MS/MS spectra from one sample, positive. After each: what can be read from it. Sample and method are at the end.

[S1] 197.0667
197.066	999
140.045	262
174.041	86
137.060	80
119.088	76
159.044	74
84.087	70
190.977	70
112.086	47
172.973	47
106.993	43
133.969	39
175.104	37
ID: C7H9N4O3+; most likely C7H8N4O3 as [M+H]+. No structure assigned. Retention time: 1.2 min.

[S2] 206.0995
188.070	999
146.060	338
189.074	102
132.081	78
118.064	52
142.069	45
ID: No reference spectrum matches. No formula scored well. Fragments with one fitting formula: 132.081 C9H10N+, 118.064 C8H8N+. Retention time: 1.3 min.

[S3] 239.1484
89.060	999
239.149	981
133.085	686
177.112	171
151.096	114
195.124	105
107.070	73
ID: Likely pentaethylene glycol, OCCOCCOCCOCCOCCO (C10H22O6, [M+H]+). Class: Organooxygen compounds. (p = 0.75). Retention time: 1.7 min.
Structure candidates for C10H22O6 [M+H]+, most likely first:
0.75 pentaethylene glycol, OCCOCCOCCOCCOCCO
0.25 not listed
Annotated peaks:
239.149 C10H23O6+ (precursor)
177.112 C8H17O4+ (*CCOCCOCCOCCO)
151.096 C6H15O4+ (*OCCOCCOCCO)
107.070 C4H11O3+ (*OCCOCCO)
89.060 C4H9O2+ (*CCOCCO)

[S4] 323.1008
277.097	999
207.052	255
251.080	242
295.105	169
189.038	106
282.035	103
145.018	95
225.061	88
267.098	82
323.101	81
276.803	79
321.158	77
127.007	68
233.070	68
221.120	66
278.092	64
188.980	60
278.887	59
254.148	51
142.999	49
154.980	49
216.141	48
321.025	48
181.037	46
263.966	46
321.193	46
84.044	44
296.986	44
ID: Tentative composition C18H15N2O4+. A better scan would help confirm this. (p = 0.71). Retention time: 1.7 min.
Annotated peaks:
323.101 C18H15N2O4+ (precursor)
277.097 C17H13N2O2+ (loss of CH2O2)
251.080 C15H11N2O2+ (loss of C3H4O2)
233.070 C15H9N2O+ (loss of C3H6O3)
207.052 C10H9NO4+•
84.044 C4H6NO+

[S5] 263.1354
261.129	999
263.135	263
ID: Tentative composition C12H20N2NaO3+. This ion alone may not settle the call. Retention time: 1.8 min.

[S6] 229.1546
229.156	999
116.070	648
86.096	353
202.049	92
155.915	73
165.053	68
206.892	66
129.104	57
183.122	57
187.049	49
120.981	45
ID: C11H21N2O3+; most likely C11H20N2O3 as [M+H]+. No structure assigned. Class: Carboxylic acids and derivatives. A better scan would help confirm this. (p = 0.92). Retention time: 1.8 min.
Structure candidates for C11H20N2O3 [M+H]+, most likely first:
0.11 Leucylproline, CC(C)CC(N)C(=O)N1CCCC1C(=O)O
0.10 H-Ile-Pro-OH, CCC(C)C(N)C(=O)N1CCCC1C(=O)O
0.79 not listed
Annotated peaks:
229.156 C11H21N2O3+ (precursor)
116.070 C5H10NO2+
86.096 C5H12N+

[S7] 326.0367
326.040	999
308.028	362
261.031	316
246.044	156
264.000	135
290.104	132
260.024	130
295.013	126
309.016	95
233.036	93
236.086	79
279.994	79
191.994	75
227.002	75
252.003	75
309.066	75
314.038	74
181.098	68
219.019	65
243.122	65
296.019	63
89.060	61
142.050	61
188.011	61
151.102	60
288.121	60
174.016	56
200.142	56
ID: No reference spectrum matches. No formula scored well. Mass differences fit C2H6O to 279.994. Fragments with one fitting formula: 89.060 C4H9O2+. Often a marker: 89.060 (polyethylene glycol unit); isomers are possible. Retention time: 2.0 min.

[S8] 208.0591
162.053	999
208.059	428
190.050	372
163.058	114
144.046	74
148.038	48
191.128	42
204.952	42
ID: Composition C10H10NO4+; not identified further. A better scan would help confirm this. Retention time: 2.0 min.

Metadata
Source: Homo sapiens
MS platform: maXis impact HD
Extract: 90% ethanol-water
Material: stool (fecal swab)
Method: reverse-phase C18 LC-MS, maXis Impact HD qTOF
Data set: American Gut Phase 1 - Metabolomics
Accession: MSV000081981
